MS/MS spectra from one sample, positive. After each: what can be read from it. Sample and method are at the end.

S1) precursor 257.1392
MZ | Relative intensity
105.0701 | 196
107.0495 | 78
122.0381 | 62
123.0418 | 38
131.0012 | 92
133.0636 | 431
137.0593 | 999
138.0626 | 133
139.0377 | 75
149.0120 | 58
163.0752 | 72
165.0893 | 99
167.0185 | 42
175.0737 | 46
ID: Likely formula C13H20O5 ([M+H]+, ion C13H21O5+). This scan alone may not settle the call. It comes off at 3.1 min.
Chance of each structure for C13H20O5 [M+H]+: 2-[4-(3-Hydroxypropyl)-2-methoxyphenoxy]-1,3-propanediol, COc1cc(CCCO)ccc1OC(CO)CO: 45%; none of these: 55%
Peak formulas, by exact mass: 105.0701 C8H9+; 107.0495 C7H7O+; 137.0593 C8H9O2+; 163.0752 C10H11O2+

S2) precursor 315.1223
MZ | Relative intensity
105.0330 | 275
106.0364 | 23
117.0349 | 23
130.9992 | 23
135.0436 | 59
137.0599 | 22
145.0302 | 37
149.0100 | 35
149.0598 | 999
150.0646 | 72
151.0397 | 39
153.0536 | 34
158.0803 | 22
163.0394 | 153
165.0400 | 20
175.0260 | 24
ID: [M+H]+ of C18H18O5; probably Diethylene glycol dibenzoate, O=C(OCCOCCOC(=O)c1ccccc1)c1ccccc1 or a near isomer. It comes off at 0.7 min.
Chance of each structure for C18H18O5 [M+H]+: Diethylene glycol dibenzoate, O=C(OCCOCCOC(=O)c1ccccc1)c1ccccc1: 41%; none of these: 59%
Peak formulas, by exact mass: 105.0330 C7H5O+; 135.0436 C8H7O2+; 149.0598 C9H9O2+; 163.0394 C9H7O3+

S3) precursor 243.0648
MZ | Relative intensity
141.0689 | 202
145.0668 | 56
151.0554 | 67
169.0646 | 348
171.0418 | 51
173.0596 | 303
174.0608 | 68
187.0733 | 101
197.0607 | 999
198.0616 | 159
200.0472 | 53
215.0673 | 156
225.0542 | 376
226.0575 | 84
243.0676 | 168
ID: Mass differences fit H2O to 225.0542, C2H2O3 to 169.0646. It comes off at 3.6 min.

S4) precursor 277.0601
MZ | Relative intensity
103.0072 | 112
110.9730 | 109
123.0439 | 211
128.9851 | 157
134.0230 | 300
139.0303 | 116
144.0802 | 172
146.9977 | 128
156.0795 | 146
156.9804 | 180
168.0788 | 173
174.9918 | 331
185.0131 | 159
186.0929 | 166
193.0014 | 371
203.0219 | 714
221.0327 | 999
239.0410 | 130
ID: Reads as metal adduct ion. It comes off at 1.5 min.

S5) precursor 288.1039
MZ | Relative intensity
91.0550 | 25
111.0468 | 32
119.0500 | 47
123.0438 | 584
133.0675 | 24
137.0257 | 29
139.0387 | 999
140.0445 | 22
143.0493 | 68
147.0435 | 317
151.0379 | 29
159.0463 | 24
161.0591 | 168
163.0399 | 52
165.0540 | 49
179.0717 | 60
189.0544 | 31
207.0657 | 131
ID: Fragments with one fitting formula: 123.0438 C7H7O2+. It comes off at 1.9 min.

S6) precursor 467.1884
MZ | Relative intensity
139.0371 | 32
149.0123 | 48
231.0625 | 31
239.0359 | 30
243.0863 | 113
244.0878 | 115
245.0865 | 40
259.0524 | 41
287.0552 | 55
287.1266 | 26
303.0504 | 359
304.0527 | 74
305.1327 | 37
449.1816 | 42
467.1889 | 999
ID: Composition C21H32NaO10+; not identified further. This scan alone may not settle the call. It comes off at 2.0 min.

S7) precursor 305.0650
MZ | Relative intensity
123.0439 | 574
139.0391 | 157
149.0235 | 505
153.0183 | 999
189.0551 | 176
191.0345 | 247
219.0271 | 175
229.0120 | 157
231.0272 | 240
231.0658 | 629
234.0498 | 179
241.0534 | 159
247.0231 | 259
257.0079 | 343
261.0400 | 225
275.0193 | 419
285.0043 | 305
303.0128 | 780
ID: Tentatively Taxifolin, O=C1c2c(O)cc(O)cc2OC(c2ccc(O)c(O)c2)C1O (C15H12O7, [M+H]+). It comes off at 3.7 min.
Chance of each structure for C15H12O7 [M+H]+: Taxifolin, O=C1c2c(O)cc(O)cc2OC(c2ccc(O)c(O)c2)C1O: 58%; O=C1c2c(O)cc(O)cc2OC(c2cc(O)cc(O)c2)C1O: 4%; none of these: 38%
Peak formulas, by exact mass: 123.0439 C7H7O2+; 139.0391 C7H7O3+; 149.0235 C8H5O3+; 153.0183 C7H5O4+; 189.0551 C11H9O3+; 191.0345 C10H7O4+; 231.0658 C13H11O4+; 247.0231 C12H7O6+; 261.0400 C13H9O6+; 275.0193 C13H7O7+

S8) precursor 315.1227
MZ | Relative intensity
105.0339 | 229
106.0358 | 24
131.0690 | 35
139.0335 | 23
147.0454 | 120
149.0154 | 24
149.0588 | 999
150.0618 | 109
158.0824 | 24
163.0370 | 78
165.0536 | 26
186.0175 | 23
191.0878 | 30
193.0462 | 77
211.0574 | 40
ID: Likely Diethylene glycol dibenzoate, O=C(OCCOCCOC(=O)c1ccccc1)c1ccccc1 (C18H18O5, [M+H]+). This scan alone may not settle the call. It comes off at 1.2 min.
Chance of each structure for C18H18O5 [M+H]+: Diethylene glycol dibenzoate, O=C(OCCOCCOC(=O)c1ccccc1)c1ccccc1: 77%; none of these: 23%
Peak formulas, by exact mass: 105.0339 C7H5O+ benzoyl; 149.0588 C9H9O2+ (piece *CCOC(=O)c1ccccc1)

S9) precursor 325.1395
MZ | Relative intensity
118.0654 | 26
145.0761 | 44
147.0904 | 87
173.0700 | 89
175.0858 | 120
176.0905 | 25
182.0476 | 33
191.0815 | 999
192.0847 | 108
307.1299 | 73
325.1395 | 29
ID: Likely Quinoxalinedione + 2Methyl +, Cc1cc2[nH]c(=O)c(=O)n(CC(O)C(O)C(O)CO)c2cc1C (C15H20N2O6, [M+H]+). Class: Diazanaphthalenes. It comes off at 3.2 min.
Chance of each structure for C15H20N2O6 [M+H]+: Quinoxalinedione + 2Methyl +, Cc1cc2[nH]c(=O)c(=O)n(CC(O)C(O)C(O)CO)c2cc1C: 78%; Cc1cc2[nH]c(=O)c(=O)[nH]c2c(CC(O)C(O)C(O)CO)c1C: 5%; none of these: 17%
Peak formulas, by exact mass: 145.0761 C9H9N2+; 173.0700 C10H9N2O+; 175.0858 C10H11N2O+; 191.0815 C10H11N2O2+ (piece *n1c(=O)c(=O)[nH]c2cc(C)c(C)cc21); 325.1395 C15H21N2O6+ precursor

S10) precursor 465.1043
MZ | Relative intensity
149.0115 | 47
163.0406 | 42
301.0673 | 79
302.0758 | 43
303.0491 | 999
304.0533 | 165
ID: Best ion formula, uncertain: C21H21O12+. This scan alone may not settle the call. It comes off at 2.8 min.
Chance of each structure: Delphinidin 3-galactoside, OCC1OC(Oc2cc3c(O)cc(O)cc3[o+]c2-c2cc(O)c(O)c(O)c2)C(O)C(O)C1O as [M]+: 28%; Delphinidin 3-galactoside, [O-]c1c(O)cc(-c2[o+]c3cc(O)cc(O)c3cc2OC2OC(CO)C(O)C(O)C2O)cc1O as [M+H]+: 9%; Isoquercitroside, O=c1c(OC2OC(C(O)CO)C(O)C2O)c(-c2ccc(O)c(O)c2)oc2cc(O)cc(O)c12 as [M+H]+: 5%; Hyperoside, O=c1c(OC2OC(CO)C(O)C(O)C2O)c(-c2ccc(O)c(O)c2)oc2cc(O)cc(O)c12 as [M+H]+: 3%; none of these: 55%
Peak formulas, by exact mass: 303.0491 C15H11O7+

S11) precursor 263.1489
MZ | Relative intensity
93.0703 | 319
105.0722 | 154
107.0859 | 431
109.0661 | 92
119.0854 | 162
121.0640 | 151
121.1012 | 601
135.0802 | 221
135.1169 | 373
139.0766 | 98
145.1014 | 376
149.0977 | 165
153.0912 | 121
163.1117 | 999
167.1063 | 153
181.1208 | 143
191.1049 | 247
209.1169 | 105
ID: Mass differences fit 3 H2O to 209.1169. Ranked ion formulas (unconfirmed): C12H23O6+ (score 0.67, explains 66%). If right, neutral C12H22O6, [M+H]+. If C12H23O6+: peaks explained: 209.1169 C12H17O3+, 167.1063 C10H15O2+, 163.1117 C11H15O+, 153.0912 C9H13O2+, 145.1014 C11H13+, 135.1169 C10H15+, 135.0802 C9H11O+, 121.1012 C9H13+, 121.0640 C8H9O+, 119.0854 C9H11+, 107.0859 C8H11+, 93.0703 C7H9+. It comes off at 3.5 min.

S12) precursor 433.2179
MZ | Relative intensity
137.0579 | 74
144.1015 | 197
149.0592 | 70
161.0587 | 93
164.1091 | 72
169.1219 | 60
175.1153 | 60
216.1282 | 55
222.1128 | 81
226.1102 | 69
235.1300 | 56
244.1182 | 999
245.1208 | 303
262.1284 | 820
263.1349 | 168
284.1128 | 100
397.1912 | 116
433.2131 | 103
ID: Fragments with one fitting formula: 169.1219 C10H17O2+, 144.1015 C7H14NO2+. It comes off at 3.7 min.

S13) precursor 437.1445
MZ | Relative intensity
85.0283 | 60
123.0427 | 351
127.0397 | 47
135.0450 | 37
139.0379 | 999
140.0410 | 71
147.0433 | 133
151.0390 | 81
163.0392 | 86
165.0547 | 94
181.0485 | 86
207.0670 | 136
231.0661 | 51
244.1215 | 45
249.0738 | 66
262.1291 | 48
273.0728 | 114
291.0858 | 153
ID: Mass differences fit C6H10O4 to 291.0858. Fragments with one fitting formula: 85.0283 C4H5O2+. It comes off at 3.1 min.

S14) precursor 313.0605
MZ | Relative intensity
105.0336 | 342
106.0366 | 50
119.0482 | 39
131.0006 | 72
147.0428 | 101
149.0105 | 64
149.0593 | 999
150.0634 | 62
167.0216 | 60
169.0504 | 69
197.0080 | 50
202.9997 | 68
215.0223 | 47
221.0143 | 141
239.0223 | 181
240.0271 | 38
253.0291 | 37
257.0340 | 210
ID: Fragments with one fitting formula: 169.0504 C9H5N4+. Ranked ion formulas (unconfirmed): C11H13N4O5S+ (score 0.28, explains 79%). It comes off at 1.4 min.

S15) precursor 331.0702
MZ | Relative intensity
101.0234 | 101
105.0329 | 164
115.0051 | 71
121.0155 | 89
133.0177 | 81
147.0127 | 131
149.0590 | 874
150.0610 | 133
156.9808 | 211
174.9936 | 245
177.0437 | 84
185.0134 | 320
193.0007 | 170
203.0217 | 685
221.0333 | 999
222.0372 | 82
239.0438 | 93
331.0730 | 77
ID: Likely calcium adduct ion: CaC12H19O8+. It comes off at 1.5 min.

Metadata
Source given for the study: food metagenome
Acquired on: maXis
Preparation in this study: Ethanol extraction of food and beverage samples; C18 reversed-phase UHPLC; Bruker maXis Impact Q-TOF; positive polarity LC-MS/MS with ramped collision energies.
Material: food and beverage
Method: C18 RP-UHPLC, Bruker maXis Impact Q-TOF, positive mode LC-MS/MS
Extract: ethanol
Data set: Global Foodomics dataset 3500
